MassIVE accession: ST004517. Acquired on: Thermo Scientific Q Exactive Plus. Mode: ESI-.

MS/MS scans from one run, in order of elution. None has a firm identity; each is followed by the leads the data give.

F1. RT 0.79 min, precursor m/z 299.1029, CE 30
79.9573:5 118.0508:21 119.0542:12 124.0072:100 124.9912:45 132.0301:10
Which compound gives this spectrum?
No confident formula. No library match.

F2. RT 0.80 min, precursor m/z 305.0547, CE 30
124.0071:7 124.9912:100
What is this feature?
Precursor loses C6H12O6 to 124.9912. Candidate ion formulas, none certain: C10H14N2O7P- (71% of fragment height). If right, neutral C10H15N2O7P, [M-H]-. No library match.

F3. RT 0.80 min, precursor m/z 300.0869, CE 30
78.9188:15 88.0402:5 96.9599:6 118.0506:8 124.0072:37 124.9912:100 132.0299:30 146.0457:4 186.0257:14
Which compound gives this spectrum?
Candidate ion formulas, none certain: C8H18N3O7S- (76% of fragment height). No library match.

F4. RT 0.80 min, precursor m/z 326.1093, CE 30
85.0293:4[C4H5O2-] 89.0243:4[C3H5O3-] 96.9597:8 102.0559:17[C4H8NO2-] 104.0353:9[C3H6NO3-] 124.0069:7 124.9910:20 128.0352:21[C5H6NO3-] 132.0300:4[C4H6NO4-] 145.0612:12 146.0457:100[C5H8NO4-] 146.0822:11[C6H12NO3-] 170.9967:7
Which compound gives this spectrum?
Tentative composition C11H20NO10-. Another ion of the same compound would help confirm this.

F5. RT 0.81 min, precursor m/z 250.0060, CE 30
71.0137:5[C3H3O2-] 80.9651:18[HO3S-] 124.0071:7[C2H6NO3S-] 124.9912:100[C5H2ClN2-] 125.0718:10[C6H9N2O-] 131.0824:19 160.0614:4 174.0880:7 232.0825:13
Identity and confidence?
Tentative composition C7H9ClN3O3S-.

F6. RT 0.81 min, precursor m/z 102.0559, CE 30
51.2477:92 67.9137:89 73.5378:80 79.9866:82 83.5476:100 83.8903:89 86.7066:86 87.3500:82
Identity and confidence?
Tentative composition C4H8NO2-. Possibly formed in the source. Some main peaks are unassigned, so the spectrum may be mixed.

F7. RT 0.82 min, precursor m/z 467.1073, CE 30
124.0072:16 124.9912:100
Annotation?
Candidate ion formulas, none certain: C27H19N2O4S- (93% of fragment height). If right, neutral C27H20N2O4S, [M-H]-. Assuming C27H19N2O4S-: assigned ions: 124.9912 C2H5O4S-, 124.0072 C2H6NO3S-. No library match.

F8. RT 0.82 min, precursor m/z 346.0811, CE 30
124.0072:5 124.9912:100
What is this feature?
Candidate ion formulas, none certain: C12H17N3O7P- (91% of fragment height); C10H20NO10S- (100% of fragment height). If right, neutral C12H18N3O7P, [M-H]-. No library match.

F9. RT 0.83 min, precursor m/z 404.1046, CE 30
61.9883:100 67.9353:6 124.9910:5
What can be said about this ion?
Candidate ion formulas, none certain: C13H26NO9S2- (90% of fragment height). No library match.

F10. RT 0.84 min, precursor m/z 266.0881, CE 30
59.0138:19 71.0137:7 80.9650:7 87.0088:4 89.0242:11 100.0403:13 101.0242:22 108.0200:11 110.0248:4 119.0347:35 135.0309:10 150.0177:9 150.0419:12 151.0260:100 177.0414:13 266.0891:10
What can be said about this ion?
Ion formula C9H16NO8-; adduct and structure open.

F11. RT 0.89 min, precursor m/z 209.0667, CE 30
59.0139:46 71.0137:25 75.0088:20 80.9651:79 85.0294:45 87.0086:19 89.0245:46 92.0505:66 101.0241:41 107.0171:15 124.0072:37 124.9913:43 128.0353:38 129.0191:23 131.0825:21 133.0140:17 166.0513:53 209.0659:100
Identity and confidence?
Ion formula C7H13O7-; adduct and structure open.

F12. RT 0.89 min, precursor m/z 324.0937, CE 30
59.0137:25[C2H3O2-] 61.9882:10 71.0138:12[C3H3O2-] 80.9649:10 89.0243:10[C3H5O3-] 96.9600:14 103.0035:100[C3H3O4-] 117.0192:46[C4H5O4-] 137.1365:7 151.0260:46 152.9859:11 156.9991:16[C2H5O8-] 167.9970:8 186.0266:9 280.0828:11 305.9875:17
Identity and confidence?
Ion formula C11H18NO10-; adduct and structure open. A better scan would help confirm this.

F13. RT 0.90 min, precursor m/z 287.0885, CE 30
73.0294:6[C3H5O2-] 88.0403:5[C3H6NO2-] 110.0244:4[C5H4NO2-] 117.0193:22[C4H5O4-] 124.0072:6 124.9910:4 132.0300:15[C4H6NO4-] 153.1027:5[C8H13N2O-] 161.9619:4 186.0258:6 187.0270:9 193.0985:6 213.0261:5 241.0829:100[C10H13N2O5- (loss of CH2O2)] 242.0865:4
What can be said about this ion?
Tentative composition C11H15N2O7-. A better scan would help confirm this.

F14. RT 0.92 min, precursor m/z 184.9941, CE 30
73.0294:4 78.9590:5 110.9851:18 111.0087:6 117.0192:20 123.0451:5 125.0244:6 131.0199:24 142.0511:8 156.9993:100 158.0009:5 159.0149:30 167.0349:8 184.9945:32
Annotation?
Precursor loses CO to 156.9993. No confident formula. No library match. The spectrum may be mixed.

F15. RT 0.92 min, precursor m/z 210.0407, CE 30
80.9650:40 84.0454:9 88.9772:4 92.0505:87[C6H6N-] 96.9601:8 104.0503:14[C7H6N-] 122.0609:7[C7H8NO- (loss of C2O4)] 123.0448:8[C7H7O2- (loss of C2HNO3)] 124.0077:26 124.9908:7 128.0353:23[C5H6NO3- (loss of C4H2O2)] 136.0405:24[C7H6NO2- (loss of C2H2O3)] 138.0559:8[C7H8NO2- (loss of C2O3)] 166.0508:100[C8H8NO3- (loss of CO2)] 166.0986:7 167.0826:12 210.0421:37[precursor]
What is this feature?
Likely formula C9H9NO5 ([M-H]-, ion C9H8NO5-).
Possible structures for C9H9NO5 [M-H]- (probability): 4-(2-hydroxyethyl)pyridine-2,6-dicarboxylic acid, O=C(O)c1cc(CCO)cc(C(=O)O)n1 6% | O=C(O)C(=O)C=CC1=CNC(C(=O)O)C1 4% | other 90%

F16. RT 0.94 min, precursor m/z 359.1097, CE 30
73.0293:21[C3H5O2-] 96.9598:7 117.0191:100[C4H5O4-]
Annotation?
Tentative composition C14H19N2O9-. Another ion of the same compound would help confirm this.

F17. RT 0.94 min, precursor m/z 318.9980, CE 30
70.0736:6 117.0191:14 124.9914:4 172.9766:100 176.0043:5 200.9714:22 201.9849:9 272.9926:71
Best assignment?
Likely inorganic or metal-containing ion.

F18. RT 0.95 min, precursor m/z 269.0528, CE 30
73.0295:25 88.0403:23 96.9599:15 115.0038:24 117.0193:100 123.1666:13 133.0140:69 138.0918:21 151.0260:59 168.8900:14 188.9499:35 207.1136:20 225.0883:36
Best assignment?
Tentative composition C8H13O10-. Another ion of the same compound would help confirm this.

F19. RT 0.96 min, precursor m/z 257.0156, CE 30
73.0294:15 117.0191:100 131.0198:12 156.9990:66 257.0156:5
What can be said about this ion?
No confident formula. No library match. The spectrum may be mixed.

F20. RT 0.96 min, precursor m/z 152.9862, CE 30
71.0137:15[C3H3O2- (loss of H2O3S)] 78.9589:10 80.9650:100[HO3S- (loss of C3H4O2)] 110.0245:4 125.0007:9 152.9861:66[precursor]
Annotation?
Tentatively 3-Sulfopropanoic acid, O=C(O)CCS(=O)(=O)O (C3H6O5S, [M-H]-).
Possible structures for C3H6O5S [M-H]- (probability): 3-Sulfopropanoic acid, O=C(O)CCS(=O)(=O)O 56% | 3-hydroxy-2-oxopropane-1-sulfonic acid, O=C(CO)CS(=O)(=O)O 5% | other 39%

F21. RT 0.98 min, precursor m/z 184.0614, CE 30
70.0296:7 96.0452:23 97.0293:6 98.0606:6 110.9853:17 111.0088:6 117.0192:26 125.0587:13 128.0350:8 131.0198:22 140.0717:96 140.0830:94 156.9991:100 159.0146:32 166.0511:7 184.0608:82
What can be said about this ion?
Likely formula C8H11NO4 ([M-H]-, ion C8H10NO4-). Some main peaks are unassigned, so the spectrum may be mixed.

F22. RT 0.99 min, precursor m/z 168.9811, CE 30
71.0138:62[C3H3O2- (loss of H2O4S)] 80.9650:16[HO3S- (loss of C3H4O3)] 89.1266:4 96.9600:8[HO4S- (loss of C3H4O2)] 97.0297:5 150.9705:85[C3H3O5S- (loss of H2O)] 168.9811:100[precursor]
What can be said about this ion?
[M-H]- of C3H6O6S, probably 3-sulfolactic acid, O=C(O)C(O)CS(=O)(=O)O.
Possible structures for C3H6O6S [M-H]- (probability): 3-sulfolactic acid, O=C(O)C(O)CS(=O)(=O)O 76% | other 24%

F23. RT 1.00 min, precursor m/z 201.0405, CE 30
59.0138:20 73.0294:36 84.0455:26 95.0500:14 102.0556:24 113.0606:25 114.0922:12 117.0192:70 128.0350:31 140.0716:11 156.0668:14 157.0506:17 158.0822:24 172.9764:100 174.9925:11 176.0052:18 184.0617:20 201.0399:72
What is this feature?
Tentative composition C8H9O6-.

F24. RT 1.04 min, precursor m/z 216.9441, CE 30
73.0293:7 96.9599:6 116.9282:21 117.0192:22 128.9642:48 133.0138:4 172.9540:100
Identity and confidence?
Likely inorganic or metal-containing ion.

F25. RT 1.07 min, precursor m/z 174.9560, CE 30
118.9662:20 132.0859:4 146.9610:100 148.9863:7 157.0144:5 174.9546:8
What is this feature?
Likely inorganic or metal-containing ion.
